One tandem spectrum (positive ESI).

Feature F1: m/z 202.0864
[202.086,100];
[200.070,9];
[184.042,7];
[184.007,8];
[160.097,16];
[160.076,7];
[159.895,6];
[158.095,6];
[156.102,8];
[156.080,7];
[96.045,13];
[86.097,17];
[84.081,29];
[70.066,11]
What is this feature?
Tentative composition C12H12NO2+. A better scan would help confirm this. Observed at 1.0 min.

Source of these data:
Organism or sample type: Rattus norvegicus
Mass spectrometer: Q Exactive
Preparation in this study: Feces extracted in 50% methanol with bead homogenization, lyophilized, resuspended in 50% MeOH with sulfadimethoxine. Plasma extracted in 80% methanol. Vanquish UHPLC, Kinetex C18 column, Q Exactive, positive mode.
Run details: method: C18 reverse phase, positive mode, Q Exactive; time: time point 1; extract: methanol-water methanol-water (1:1); strain: Sprague Dawley; treatment: control diet; material: feces; latitude and longitude as deposited: 42.06 N, 87.67 W
Title: ONR Primary - Stool and Plasma
Keywords: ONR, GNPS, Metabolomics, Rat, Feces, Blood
